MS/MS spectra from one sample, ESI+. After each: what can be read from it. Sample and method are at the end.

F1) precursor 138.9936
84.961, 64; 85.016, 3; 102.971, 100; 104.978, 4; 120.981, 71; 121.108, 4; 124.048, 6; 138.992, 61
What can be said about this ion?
Probably not a sample metabolite as such: calcium adduct ion, CaCH7O5+. Confidence 0.79. Elutes at 1.3 min.

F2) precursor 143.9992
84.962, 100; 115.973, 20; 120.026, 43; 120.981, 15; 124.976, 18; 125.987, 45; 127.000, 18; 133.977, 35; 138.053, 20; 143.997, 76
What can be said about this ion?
Likely inorganic or metal-containing ion. Confidence 0.80. Elutes at 1.3 min.

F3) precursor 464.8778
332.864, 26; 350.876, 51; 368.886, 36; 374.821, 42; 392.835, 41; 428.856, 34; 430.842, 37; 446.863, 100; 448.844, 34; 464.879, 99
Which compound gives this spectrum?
Losses from the precursor: H2O to 446.863, 2 H2O to 428.856. Elutes at 1.3 min.

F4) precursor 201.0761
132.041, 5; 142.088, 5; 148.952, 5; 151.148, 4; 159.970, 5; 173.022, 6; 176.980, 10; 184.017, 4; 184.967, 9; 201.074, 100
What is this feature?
Likely inorganic or metal-containing ion. A better scan would help confirm this. Confidence 0.69. Elutes at 1.4 min.

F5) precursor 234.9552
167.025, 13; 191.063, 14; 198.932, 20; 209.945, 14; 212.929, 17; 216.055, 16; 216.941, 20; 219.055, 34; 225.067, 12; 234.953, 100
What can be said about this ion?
Losses from the precursor: 2 H2O to 198.932. Elutes at 1.4 min.

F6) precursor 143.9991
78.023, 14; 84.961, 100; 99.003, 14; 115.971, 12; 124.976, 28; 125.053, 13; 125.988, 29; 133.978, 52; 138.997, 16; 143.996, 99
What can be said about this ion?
Likely inorganic or metal-containing ion. Confidence 0.80. Elutes at 1.4 min.

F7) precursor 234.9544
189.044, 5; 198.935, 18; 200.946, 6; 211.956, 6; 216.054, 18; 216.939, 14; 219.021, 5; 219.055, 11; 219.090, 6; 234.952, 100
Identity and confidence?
Likely inorganic or metal-containing ion. A better scan would help confirm this. Confidence 0.75. Elutes at 1.4 min.

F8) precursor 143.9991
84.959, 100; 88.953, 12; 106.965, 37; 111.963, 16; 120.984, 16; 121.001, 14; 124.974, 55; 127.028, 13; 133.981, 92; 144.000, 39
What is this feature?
Likely inorganic or metal-containing ion. Confidence 0.80. Elutes at 1.4 min.

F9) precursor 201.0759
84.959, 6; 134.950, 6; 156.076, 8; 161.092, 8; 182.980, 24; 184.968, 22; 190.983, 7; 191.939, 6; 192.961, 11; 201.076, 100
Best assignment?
Likely inorganic or metal-containing ion. A better scan would help confirm this. Confidence 0.73. Elutes at 1.4 min.

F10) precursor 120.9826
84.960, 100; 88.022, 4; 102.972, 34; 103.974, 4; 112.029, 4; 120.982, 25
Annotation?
Losses from the precursor: H2O to 102.972, 2 H2O to 84.960. Elutes at 1.4 min.

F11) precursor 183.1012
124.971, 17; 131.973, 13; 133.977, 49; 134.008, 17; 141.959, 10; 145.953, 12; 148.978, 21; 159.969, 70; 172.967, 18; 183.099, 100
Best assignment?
Likely inorganic or metal-containing ion. A better scan would help confirm this. Confidence 0.71. Elutes at 1.5 min.

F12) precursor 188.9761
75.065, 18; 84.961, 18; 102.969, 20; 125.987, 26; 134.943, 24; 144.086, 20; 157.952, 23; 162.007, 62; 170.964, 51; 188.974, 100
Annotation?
Likely inorganic or metal-containing ion. A better scan would help confirm this. Confidence 0.78. Elutes at 1.5 min.

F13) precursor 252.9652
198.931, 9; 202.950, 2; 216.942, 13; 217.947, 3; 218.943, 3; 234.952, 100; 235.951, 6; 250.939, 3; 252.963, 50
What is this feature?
Likely inorganic or metal-containing ion. Confidence 0.80. Elutes at 1.5 min.

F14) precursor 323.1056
207.053, 8; 226.982, 8; 233.070, 16 <C15H9N2O+>; 243.931, 9; 251.078, 19; 277.096, 100 <C17H13N2O2+>; 278.099, 19; 295.940, 8; 309.129, 10; 309.911, 11
Best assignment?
Tentative composition C18H15N2O4+. A better scan would help confirm this. Confidence 0.73. Elutes at 1.5 min.

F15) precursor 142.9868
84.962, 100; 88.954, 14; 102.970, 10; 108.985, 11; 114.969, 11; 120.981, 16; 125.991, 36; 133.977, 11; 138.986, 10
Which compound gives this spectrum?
Likely inorganic or metal-containing ion. Confidence 0.80. Elutes at 1.5 min.

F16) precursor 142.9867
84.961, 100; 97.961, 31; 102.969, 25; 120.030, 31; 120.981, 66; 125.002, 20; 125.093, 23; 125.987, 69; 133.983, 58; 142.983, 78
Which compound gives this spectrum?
Likely inorganic or metal-containing ion. Confidence 0.80. Elutes at 1.5 min.

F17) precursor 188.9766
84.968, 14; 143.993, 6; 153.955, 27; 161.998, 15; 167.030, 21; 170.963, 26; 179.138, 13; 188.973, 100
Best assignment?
Likely inorganic or metal-containing ion. A better scan would help confirm this. Confidence 0.77. Elutes at 1.5 min.

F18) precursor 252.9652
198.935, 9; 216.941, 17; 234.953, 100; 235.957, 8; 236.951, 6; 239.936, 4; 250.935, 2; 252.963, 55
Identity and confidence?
Likely inorganic or metal-containing ion. Confidence 0.80. Elutes at 1.5 min.

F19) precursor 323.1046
197.915, 9; 207.059, 17; 225.066, 12 <C13H9N2O2+>; 233.067, 15; 240.892, 9; 251.079, 33 <C15H11N2O2+>; 277.095, 100 <C17H13N2O2+>; 291.900, 12; 295.107, 16 <C17H15N2O3+>; 323.100, 28 <C18H15N2O4+ precursor>
What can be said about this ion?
Tentative composition C18H15N2O4+. A better scan would help confirm this. Confidence 0.73. Elutes at 1.6 min.
Possible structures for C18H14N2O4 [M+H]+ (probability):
- 0.12 CC(C(=O)O)N1C(=O)c2ccccc2N2C(=O)c3ccccc3C21 (in silico)
- 0.88 not listed

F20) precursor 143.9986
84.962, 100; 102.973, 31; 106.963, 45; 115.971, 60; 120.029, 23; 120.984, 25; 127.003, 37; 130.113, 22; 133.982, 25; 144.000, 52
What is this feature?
Likely inorganic or metal-containing ion. Confidence 0.80. Elutes at 1.6 min.

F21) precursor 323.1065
147.017, 7; 207.051, 11; 233.072, 18 <C15H9N2O+>; 251.084, 34 <C15H11N2O2+>; 261.016, 8; 277.098, 100 <C17H13N2O2+>; 278.090, 15; 290.877, 8; 295.110, 30 <C17H15N2O3+>; 323.105, 35 <C18H15N2O4+ precursor>
What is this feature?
Tentative composition C18H15N2O4+. A better scan would help confirm this. Confidence 0.69. Elutes at 1.6 min.
Possible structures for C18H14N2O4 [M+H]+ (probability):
- 0.12 CC(C(=O)O)N1C(=O)c2ccccc2N2C(=O)c3ccccc3C21 (in silico)
- 0.88 not listed

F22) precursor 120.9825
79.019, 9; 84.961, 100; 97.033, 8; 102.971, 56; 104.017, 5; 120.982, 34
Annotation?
Likely inorganic or metal-containing ion. A better scan would help confirm this. Confidence 0.77. Elutes at 1.6 min.

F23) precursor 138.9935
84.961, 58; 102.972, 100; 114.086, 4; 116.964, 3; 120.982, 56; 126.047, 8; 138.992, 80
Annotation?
Probably not a sample metabolite as such: calcium adduct ion, CaCH7O5+. Confidence 0.79. Elutes at 1.6 min.

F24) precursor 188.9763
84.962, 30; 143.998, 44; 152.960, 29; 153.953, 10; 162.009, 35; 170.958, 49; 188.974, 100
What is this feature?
Likely inorganic or metal-containing ion. Confidence 0.80. Elutes at 1.6 min.

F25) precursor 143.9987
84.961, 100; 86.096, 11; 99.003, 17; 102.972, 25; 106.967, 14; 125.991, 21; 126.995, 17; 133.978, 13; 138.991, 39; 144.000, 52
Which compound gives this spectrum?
Likely inorganic or metal-containing ion. Confidence 0.80. Elutes at 1.6 min.

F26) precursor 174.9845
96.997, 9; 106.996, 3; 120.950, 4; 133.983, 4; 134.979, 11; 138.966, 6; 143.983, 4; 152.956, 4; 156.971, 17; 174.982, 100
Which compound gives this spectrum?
Likely inorganic or metal-containing ion. A better scan would help confirm this. Confidence 0.74. Elutes at 1.6 min.

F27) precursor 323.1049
207.060, 6; 209.056, 6 <C9H9N2O4+>; 244.867, 6; 251.075, 16; 277.096, 100 <C17H13N2O2+>; 278.100, 11; 290.903, 6; 291.952, 7; 295.109, 32 <C17H15N2O3+>; 308.909, 7
Identity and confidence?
Tentative composition C18H15N2O4+. A better scan would help confirm this. Confidence 0.66. Elutes at 1.7 min.
Possible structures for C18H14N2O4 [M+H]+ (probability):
- 0.12 CC(C(=O)O)N1C(=O)c2ccccc2N2C(=O)c3ccccc3C21 (in silico)
- 0.88 not listed

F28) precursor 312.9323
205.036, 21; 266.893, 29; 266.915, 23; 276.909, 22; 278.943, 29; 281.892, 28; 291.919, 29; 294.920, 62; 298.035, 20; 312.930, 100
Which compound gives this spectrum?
Likely inorganic or metal-containing ion. A better scan would help confirm this. Confidence 0.70. Elutes at 1.7 min.

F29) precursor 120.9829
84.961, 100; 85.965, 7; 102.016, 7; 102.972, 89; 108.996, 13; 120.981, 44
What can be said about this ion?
Losses from the precursor: H2O to 102.972, 2 H2O to 84.961. Elutes at 1.7 min.

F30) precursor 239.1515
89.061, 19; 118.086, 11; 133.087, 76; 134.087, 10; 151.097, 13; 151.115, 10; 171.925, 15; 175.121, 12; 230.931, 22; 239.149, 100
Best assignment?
Ion formula C10H23O6+; adduct and structure open. A better scan would help confirm this. Elutes at 1.7 min.

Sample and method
Source: Homo sapiens
Mass spectrometer: maXis
Study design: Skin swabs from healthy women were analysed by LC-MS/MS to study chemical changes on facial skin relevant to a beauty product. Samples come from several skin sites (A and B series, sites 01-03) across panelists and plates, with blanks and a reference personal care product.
Sample: extract: ethanol-water 1:1; material: facial skin swab; method: C18 reverse phase, ESI positive, maXis; clinical group: healthy
Study: Shiseido skin samples
Tags: skin, beauty products
MassIVE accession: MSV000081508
